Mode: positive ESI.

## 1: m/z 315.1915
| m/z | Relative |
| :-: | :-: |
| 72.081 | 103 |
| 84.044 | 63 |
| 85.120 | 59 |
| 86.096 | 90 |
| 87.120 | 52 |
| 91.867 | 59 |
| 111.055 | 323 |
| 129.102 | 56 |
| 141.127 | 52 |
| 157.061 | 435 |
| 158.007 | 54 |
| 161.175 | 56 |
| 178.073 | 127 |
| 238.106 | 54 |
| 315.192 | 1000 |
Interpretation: Tentative composition C15H27N2O5+. This ion alone may not settle the call. Observed at 129 s.
Peak formulas, by exact mass: 72.081 C4H10N+; 84.044 C4H6NO+; 86.096 C5H12N+; 111.055 C5H7N2O+; 129.102 C6H13N2O+; 141.127 C9H17O+; 157.061 C6H9N2O3+; 315.192 C15H27N2O5+ (precursor)

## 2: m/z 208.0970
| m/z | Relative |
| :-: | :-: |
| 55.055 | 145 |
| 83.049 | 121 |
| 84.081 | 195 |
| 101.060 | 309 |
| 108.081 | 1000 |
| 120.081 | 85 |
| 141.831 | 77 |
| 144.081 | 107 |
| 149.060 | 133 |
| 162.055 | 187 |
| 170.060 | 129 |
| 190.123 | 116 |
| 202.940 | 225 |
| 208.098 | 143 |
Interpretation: Ion C11H14NO3+, likely [M+H]+ of C11H13NO3; structure open. Observed at 36 s.
Candidates for C11H13NO3 [M+H]+, with the chance of each: 24% Toloxatone, Cc1cccc(N2CC(CO)OC2=O)c1; 6% 3-[N-(4-methylphenyl)carbamoyl]propanoic acid, Cc1ccc(NC(=O)CCC(=O)O)cc1; 6% N-acetylphenylalanine, CC(=O)NC(Cc1ccccc1)C(=O)O; 4% 4-(3-methylanilino)-4-oxobutanoic acid, Cc1cccc(NC(=O)CCC(=O)O)c1; 60% not listed
Peak formulas, by exact mass: 55.055 C4H7+; 83.049 C5H7O+; 84.081 C5H10N+; 101.060 C5H9O2+; 108.081 C7H10N+; 120.081 C8H10N+ (C3H4O3 lost); 144.081 C10H10N+ (CH2O2 + H2O lost); 149.060 C9H9O2+ (C2H5NO lost); 162.055 C9H8NO2+ (C2H6O lost); 208.098 C11H14NO3+ (precursor)

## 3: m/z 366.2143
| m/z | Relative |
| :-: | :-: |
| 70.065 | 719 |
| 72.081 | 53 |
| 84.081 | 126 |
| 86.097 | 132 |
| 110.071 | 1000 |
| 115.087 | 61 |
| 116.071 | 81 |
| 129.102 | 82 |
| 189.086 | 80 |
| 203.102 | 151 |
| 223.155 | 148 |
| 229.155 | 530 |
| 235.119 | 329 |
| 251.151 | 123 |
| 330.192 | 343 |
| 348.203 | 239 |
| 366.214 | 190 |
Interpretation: Ion C17H28N5O4+, likely [M+H]+ of C17H27N5O4; structure open. Observed at 31 s.
Candidates for C17H27N5O4 [M+H]+, with the chance of each: 28% CC(C)CC(NC(=O)C1CCCN1C(=O)C(N)Cc1cnc[nH]1)C(=O)O; 17% CCC(C)C(NC(=O)C1CCCN1C(=O)C(N)Cc1cnc[nH]1)C(=O)O; 55% not listed
Peak formulas, by exact mass: 70.065 C4H8N+; 72.081 C4H10N+; 84.081 C5H10N+; 86.097 C5H12N+; 110.071 C5H8N3+; 115.087 C5H11N2O+; 116.071 C5H10NO2+; 129.102 C6H13N2O+; 189.086 C7H13N2O4+; 203.102 C8H15N2O4+; 223.155 C11H19N4O+; 229.155 C11H21N2O3+; 235.119 C11H15N4O2+; 251.151 C12H19N4O2+; 330.192 C17H24N5O2+ (2 H2O lost); 348.203 C17H26N5O3+ (H2O lost); 366.214 C17H28N5O4+ (precursor)

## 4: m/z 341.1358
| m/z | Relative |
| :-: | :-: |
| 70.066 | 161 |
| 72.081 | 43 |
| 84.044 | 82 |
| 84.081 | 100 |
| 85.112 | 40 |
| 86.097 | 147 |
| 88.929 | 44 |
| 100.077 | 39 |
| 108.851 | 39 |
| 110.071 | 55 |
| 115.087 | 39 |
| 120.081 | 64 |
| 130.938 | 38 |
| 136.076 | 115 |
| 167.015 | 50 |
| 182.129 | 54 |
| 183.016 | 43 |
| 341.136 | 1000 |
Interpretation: Small ions: 136.076 C8H10NO+, 120.081 C8H10N+, 110.071 C5H8N3+, 86.097 C5H12N+, 84.081 C5H10N+, 84.044 C4H6NO+, 72.081 C4H10N+, 70.066 C4H8N+. Commonly read as 136.076 (tyrosine immonium), 120.081 (phenylalanine immonium), 110.071 (histidine immonium), though other structures fit. Formula candidates: C16H17N6O3+ (score 0.14, explains 62%). Observed at 147 s.

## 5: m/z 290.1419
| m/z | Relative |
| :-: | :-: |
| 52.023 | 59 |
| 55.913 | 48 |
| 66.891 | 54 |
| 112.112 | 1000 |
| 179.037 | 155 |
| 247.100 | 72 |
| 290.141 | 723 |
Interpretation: The ion is C16H21ClN3+. Likely class: Quinolines and derivatives. Observed at 107 s.
Candidates, with the chance of each: 30% Cletoquine, CC(CCCNCCO)Nc1ccnc2cc(Cl)ccc12 as [M+H-H2O]+; 5% C=CNCCCC(C)Nc1ccnc2cc(Cl)ccc12 as [M+H]+ (in silico); 65% not listed
Peak formulas, by exact mass: 112.112 C7H14N+; 179.037 C9H8ClN2+; 247.100 C14H16ClN2+ (C2H5N lost); 290.141 C16H21ClN3+ (precursor)

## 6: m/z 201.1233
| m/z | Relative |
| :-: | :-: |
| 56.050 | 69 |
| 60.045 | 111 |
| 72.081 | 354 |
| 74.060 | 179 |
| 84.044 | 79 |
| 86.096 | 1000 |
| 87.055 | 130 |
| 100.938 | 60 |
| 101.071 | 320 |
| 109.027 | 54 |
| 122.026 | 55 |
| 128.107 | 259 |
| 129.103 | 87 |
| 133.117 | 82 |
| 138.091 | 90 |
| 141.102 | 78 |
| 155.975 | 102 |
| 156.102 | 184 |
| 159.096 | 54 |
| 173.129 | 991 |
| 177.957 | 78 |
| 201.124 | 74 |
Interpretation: Ion C9H17N2O3+, likely [M+H]+ of C9H16N2O3; structure open. Likely class: Carboxylic acids and derivatives. Observed at 120 s.
Candidates for C9H16N2O3 [M+H]+, with the chance of each: 15% Cyclo-(Ile-Ser), CCC(C)C1NC(=O)C(CO)NC1=O; 15% CC(C)CC1N=C(O)C(CO)N=C1O; 70% not listed
Peak formulas, by exact mass: 56.050 C3H6N+; 60.045 C2H6NO+; 72.081 C4H10N+; 74.060 C3H8NO+; 84.044 C4H6NO+; 86.096 C5H12N+; 87.055 C3H7N2O+; 101.071 C4H9N2O+; 128.107 C7H14NO+ (C2H3NO2 lost); 129.103 C6H13N2O+ (C3H4O2 lost); 138.091 C8H12NO+ (CH5NO2 lost); 141.102 C7H13N2O+ (C2H4O2 lost); 156.102 C8H14NO2+ (CH3NO lost); 173.129 C8H17N2O2+ (CO lost); 201.124 C9H17N2O3+ (precursor)

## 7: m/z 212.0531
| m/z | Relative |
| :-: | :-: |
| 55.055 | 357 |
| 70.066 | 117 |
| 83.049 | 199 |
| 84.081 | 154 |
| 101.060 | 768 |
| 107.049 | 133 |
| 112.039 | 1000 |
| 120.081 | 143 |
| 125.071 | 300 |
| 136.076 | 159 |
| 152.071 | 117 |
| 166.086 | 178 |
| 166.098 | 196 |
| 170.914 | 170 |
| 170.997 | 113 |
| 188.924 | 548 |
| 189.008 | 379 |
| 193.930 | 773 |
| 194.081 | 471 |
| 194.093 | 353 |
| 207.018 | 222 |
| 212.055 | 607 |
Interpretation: Tentative composition C7H11NNaO5+. This spectrum alone may not be enough to confirm it. Observed at 26 s.

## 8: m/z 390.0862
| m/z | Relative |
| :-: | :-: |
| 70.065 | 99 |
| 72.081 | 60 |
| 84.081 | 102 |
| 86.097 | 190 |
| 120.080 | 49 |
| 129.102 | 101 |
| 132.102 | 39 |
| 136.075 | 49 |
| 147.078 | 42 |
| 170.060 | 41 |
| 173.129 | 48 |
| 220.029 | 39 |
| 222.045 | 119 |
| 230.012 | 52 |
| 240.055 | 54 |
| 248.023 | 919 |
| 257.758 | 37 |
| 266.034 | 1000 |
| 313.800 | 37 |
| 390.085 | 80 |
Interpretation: Small ions: 129.102 C6H13N2O+, 86.097 C5H12N+, 84.081 C5H10N+, 72.081 C4H10N+, 70.065 C4H8N+. Commonly read as 86.097 (leucine or isoleucine immonium), though other structures fit. Formula candidates: C16H16N5O5S+ (score 0.40, explains 87%). Observed at 138 s.

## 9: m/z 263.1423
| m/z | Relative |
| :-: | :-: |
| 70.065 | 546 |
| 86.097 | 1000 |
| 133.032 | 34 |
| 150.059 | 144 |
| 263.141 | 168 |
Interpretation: Ion C11H23N2O3S+, likely [M+H]+ of C11H22N2O3S; structure open. Likely class: Carboxylic acids and derivatives. Observed at 68 s.
Candidates for C11H22N2O3S [M+H]+, with the chance of each: 17% Leu-met, CSCCC(NC(=O)C(N)CC(C)C)C(=O)O; 7% H-Ile-Met-OH, CCC(C)C(N)C(=O)NC(CCSC)C(=O)O; 76% not listed
Peak formulas, by exact mass: 70.065 C4H8N+; 86.097 C5H12N+; 150.059 C5H12NO2S+; 263.141 C11H23N2O3S+ (precursor)

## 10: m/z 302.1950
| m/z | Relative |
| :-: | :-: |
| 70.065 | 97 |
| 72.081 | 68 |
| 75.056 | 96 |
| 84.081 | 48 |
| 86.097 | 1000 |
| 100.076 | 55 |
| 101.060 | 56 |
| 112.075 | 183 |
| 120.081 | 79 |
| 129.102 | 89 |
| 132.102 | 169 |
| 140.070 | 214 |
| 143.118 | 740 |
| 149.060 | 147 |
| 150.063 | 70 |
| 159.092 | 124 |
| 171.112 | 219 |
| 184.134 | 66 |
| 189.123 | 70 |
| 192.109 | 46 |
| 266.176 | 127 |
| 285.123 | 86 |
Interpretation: Ion C15H28NO5+, likely [M+H]+ of C15H27NO5; structure open. This scan alone may not settle the call. Observed at 148 s.
Peak formulas, by exact mass: 70.065 C4H8N+; 72.081 C4H10N+; 84.081 C5H10N+; 86.097 C5H12N+; 100.076 C5H10NO+; 101.060 C5H9O2+; 112.075 C6H10NO+; 120.081 C8H10N+; 132.102 C6H14NO2+; 140.070 C7H10NO2+; 149.060 C9H9O2+; 184.134 C10H18NO2+; 266.176 C15H24NO3+ (2 H2O lost)

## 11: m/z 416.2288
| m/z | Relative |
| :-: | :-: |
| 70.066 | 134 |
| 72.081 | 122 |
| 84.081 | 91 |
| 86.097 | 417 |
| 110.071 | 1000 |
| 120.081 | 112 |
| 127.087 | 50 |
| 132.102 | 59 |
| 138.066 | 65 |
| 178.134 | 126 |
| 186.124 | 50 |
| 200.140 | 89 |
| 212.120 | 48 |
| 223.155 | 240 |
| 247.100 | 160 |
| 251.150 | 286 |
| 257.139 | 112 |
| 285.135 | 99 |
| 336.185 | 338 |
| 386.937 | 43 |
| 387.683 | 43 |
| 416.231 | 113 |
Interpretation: [M+H]+ of C21H29N5O4; a weak lead is CC(C)CC(NC(=O)C(N)Cc1cnc[nH]1)C(=O)NC(Cc1ccccc1)C(=O)O or something close to it. Likely class: Polypeptides. Observed at 138 s.
Candidates for C21H29N5O4 [M+H]+, with the chance of each: 12% CC(C)CC(NC(=O)C(N)Cc1cnc[nH]1)C(=O)NC(Cc1ccccc1)C(=O)O; 9% CC(C)CC(N)C(=O)NC(Cc1cnc[nH]1)C(=O)NC(Cc1ccccc1)C(=O)O; 6% CCC(C)C(NC(=O)C(N)Cc1cnc[nH]1)C(=O)NC(Cc1ccccc1)C(=O)O; 73% not listed
Peak formulas, by exact mass: 70.066 C4H8N+; 72.081 C4H10N+; 84.081 C5H10N+; 86.097 C5H12N+; 110.071 C5H8N3+; 120.081 C8H10N+; 127.087 C6H11N2O+; 132.102 C6H14NO2+; 138.066 C6H8N3O+; 178.134 C10H16N3+; 186.124 C8H16N3O2+; 200.140 C9H18N3O2+; 223.155 C11H19N4O+; 251.150 C12H19N4O2+; 257.139 C14H17N4O+; 285.135 C15H17N4O2+; 416.231 C21H30N5O4+ (precursor)

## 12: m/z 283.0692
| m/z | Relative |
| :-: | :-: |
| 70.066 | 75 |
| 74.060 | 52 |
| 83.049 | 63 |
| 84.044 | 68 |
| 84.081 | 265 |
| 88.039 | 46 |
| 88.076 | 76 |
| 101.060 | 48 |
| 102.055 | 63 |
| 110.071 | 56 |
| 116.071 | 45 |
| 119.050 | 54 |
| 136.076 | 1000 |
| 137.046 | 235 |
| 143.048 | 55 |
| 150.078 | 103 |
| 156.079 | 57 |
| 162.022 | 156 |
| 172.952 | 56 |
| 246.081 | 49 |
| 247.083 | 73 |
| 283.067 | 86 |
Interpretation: Small ions: 150.078 C6H8N5+, 137.046 C5H5N4O+, 136.076 C8H10NO+, 110.071 C5H8N3+, 102.055 C4H8NO2+, 88.076 C4H10NO+, 84.081 C5H10N+, 84.044 C4H6NO+, 83.049 C5H7O+, 74.060 C3H8NO+, 70.066 C4H8N+. Commonly read as 136.076 (tyrosine immonium), 84.081 (lysine or pipecolate immonium), though other structures fit. Observed at 21 s.

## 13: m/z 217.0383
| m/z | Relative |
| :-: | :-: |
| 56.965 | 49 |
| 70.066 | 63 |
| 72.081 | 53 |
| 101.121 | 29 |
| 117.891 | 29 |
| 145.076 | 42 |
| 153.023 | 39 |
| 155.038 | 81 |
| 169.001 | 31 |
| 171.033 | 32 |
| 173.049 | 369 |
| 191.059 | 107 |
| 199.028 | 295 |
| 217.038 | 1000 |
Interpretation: Neutral losses: H2O to 199.028, CO2 to 173.049, CH2O2 + H2O to 153.023. Small ions: 70.066 C4H8N+. Commonly read as 70.066 (proline immonium), though other structures fit. Observed at 96 s.

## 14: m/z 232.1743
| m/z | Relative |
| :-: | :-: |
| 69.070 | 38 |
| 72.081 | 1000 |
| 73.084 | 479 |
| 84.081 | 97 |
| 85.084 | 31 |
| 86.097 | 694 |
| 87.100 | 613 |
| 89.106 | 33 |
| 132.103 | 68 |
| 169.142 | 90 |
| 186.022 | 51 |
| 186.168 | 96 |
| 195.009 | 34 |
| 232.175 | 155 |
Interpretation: Ion C11H23N2O3+, likely [M+H]+ of C11H22N2O3; structure open. Likely class: Carboxylic acids and derivatives. The selected precursor is its M+1 isotope peak. Observed at 44 s.

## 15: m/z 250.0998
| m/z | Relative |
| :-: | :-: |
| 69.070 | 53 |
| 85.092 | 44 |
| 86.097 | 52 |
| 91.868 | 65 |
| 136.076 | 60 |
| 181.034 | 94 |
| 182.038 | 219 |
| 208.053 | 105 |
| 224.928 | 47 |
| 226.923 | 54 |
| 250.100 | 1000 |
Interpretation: Neutral losses: C3H6 to 208.053, C5H8 to 182.038. Small ions: 136.076 C8H10NO+, 86.097 C5H12N+, 69.070 C5H9+. Commonly read as 136.076 (tyrosine immonium), 86.097 (leucine or isoleucine immonium), though other structures fit. Observed at 132 s.

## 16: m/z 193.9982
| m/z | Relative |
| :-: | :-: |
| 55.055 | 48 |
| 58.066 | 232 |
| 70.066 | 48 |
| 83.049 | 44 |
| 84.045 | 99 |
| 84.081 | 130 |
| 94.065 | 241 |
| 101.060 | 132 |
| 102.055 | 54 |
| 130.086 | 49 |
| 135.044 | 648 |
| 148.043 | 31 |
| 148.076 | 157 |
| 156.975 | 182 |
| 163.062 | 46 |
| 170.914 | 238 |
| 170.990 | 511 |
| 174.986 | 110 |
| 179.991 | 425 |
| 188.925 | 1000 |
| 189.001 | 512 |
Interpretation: Not annotated. Observed at 18 s.

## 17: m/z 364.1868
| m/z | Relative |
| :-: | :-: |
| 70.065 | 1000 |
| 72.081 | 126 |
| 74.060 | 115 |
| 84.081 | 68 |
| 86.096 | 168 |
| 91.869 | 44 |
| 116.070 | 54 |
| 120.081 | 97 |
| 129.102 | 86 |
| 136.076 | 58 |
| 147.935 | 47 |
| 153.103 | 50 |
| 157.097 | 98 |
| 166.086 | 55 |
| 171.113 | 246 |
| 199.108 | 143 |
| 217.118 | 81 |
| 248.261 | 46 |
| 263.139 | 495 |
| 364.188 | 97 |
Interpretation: [M+H]+ of C18H25N3O5; probably Thr-Pro-Phe, CC(O)C(N)C(=O)N1CCCC1C(=O)NC(Cc1ccccc1)C(=O)O or a near isomer. Likely class: Polypeptides. Observed at 133 s.
Candidates for C18H25N3O5 [M+H]+, with the chance of each: 73% Thr-Pro-Phe, CC(O)C(N)C(=O)N1CCCC1C(=O)NC(Cc1ccccc1)C(=O)O; 27% not listed
Peak formulas, by exact mass: 70.065 C4H8N+; 72.081 C4H10N+; 74.060 C3H8NO+; 84.081 C5H10N+; 86.096 C5H12N+; 116.070 C5H10NO2+; 120.081 C8H10N+; 129.102 C6H13N2O+; 136.076 C8H10NO+; 153.103 C8H13N2O+; 157.097 C7H13N2O2+; 166.086 C9H12NO2+; 171.113 C8H15N2O2+; 199.108 C9H15N2O3+; 217.118 C9H17N2O4+; 263.139 C14H19N2O3+; 364.188 C18H26N3O5+ (precursor)

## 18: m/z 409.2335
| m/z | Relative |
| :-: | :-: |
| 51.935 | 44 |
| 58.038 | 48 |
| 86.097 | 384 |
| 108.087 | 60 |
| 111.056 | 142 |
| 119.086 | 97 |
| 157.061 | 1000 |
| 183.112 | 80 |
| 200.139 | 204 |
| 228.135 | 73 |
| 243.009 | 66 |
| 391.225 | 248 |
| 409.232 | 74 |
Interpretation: Small ions: 157.061 C6H9N2O3+, 119.086 C9H11+, 111.056 C5H7N2O+, 86.097 C5H12N+. Commonly read as 86.097 (leucine or isoleucine immonium), though other structures fit. Observed at 119 s.

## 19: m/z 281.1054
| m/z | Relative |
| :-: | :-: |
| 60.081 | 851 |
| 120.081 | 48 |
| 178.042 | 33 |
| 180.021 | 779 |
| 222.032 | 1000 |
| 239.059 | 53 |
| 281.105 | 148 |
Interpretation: Ion C14H18ClN2O2+, likely [M]+ of C14H18ClN2O2; structure open. Observed at 154 s.
Candidates for C14H18ClN2O2 [M]+, with the chance of each: 7% C[N+](C)(C)C(Cc1c[nH]c2ccc(Cl)cc12)C(=O)O (in silico); 5% C[N+](C)(C)C(Cc1c[nH]c2c(Cl)cccc12)C(=O)O (in silico); 88% not listed
Peak formulas, by exact mass: 60.081 C3H10N+; 120.081 C8H10N+; 180.021 C9H7ClNO+; 222.032 C11H9ClNO2+ (C3H9N lost); 239.059 C11H12ClN2O2+ (C3H6 lost); 281.105 C14H18ClN2O2+ (precursor)

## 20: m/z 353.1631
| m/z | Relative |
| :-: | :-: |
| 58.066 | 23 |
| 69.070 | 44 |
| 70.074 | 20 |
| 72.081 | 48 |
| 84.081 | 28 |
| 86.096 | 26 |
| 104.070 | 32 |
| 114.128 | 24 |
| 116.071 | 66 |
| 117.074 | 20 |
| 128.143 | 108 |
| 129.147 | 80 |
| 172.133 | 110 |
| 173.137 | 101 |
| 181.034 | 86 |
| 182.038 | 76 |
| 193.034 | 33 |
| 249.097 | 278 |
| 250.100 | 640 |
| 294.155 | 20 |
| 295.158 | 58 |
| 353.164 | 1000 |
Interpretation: Small ions: 172.133 C9H18NO2+, 128.143 C8H18N+, 116.071 C5H10NO2+, 104.070 C4H10NO2+, 72.081 C4H10N+, 69.070 C5H9+. Observed at 132 s.

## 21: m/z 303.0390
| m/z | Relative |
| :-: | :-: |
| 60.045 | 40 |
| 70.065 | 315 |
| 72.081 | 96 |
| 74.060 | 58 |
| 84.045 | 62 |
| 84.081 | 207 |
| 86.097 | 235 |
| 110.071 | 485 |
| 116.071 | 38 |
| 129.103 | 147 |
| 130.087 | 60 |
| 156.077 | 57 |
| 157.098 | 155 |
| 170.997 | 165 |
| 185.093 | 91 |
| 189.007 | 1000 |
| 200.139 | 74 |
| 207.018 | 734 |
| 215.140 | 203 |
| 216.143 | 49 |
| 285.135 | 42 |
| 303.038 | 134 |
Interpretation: Neutral losses: C5H8O4 to 170.997. Small ions: 156.077 C6H10N3O2+, 110.071 C5H8N3+, 86.097 C5H12N+, 84.081 C5H10N+, 84.045 C4H6NO+, 74.060 C3H8NO+, 72.081 C4H10N+, 70.065 C4H8N+. Commonly read as 110.071 (histidine immonium), 86.097 (leucine or isoleucine immonium), 84.081 (lysine or pipecolate immonium), though other structures fit. Formula candidates: C9H11N4O6S+ (score 0.35, explains 64%). Observed at 29 s.

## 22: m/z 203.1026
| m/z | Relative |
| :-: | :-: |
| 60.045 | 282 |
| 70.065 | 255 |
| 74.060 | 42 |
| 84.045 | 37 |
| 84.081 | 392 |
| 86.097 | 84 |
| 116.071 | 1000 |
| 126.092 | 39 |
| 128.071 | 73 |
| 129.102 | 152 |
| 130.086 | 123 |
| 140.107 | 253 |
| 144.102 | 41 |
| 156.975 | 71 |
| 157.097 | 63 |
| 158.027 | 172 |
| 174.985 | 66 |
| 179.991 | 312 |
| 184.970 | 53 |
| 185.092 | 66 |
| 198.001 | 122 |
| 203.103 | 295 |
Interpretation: [M+H]+ of C8H14N2O4; a weak lead is Ser-Pro, NC(CO)C(=O)N1CCCC1C(=O)O or something close to it. Likely class: Carboxylic acids and derivatives. Observed at 20 s.
Candidates for C8H14N2O4 [M+H]+, with the chance of each: 67% Ser-Pro, NC(CO)C(=O)N1CCCC1C(=O)O; 3% NC(CC(=O)O)C(=O)N1CCCC1O; 30% not listed
Peak formulas, by exact mass: 60.045 C2H6NO+; 70.065 C4H8N+; 74.060 C3H8NO+; 84.081 C5H10N+; 86.097 C5H12N+; 116.071 C5H10NO2+ (C3H5NO2 lost); 128.071 C6H10NO2+ (C2H5NO2 lost); 129.102 C6H13N2O+ (C2H2O3 lost); 130.086 C6H12NO2+ (C2H3NO2 lost); 144.102 C7H14NO2+ (CHNO2 lost); 157.097 C7H13N2O2+ (CH2O2 lost); 185.092 C8H13N2O3+ (H2O lost); 203.103 C8H15N2O4+ (precursor)

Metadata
Organism or sample type: Homo sapiens
MS platform: Q Exactive
Run details: time: 14 days after diet start; clinical group: rheumatoid arthritis; material: feces; treatment: Rox diet
Study: Pilot Data - Human Rheumatoid arthritis
Keywords: blood serum, blood plasma, fecal, human, metabolomics
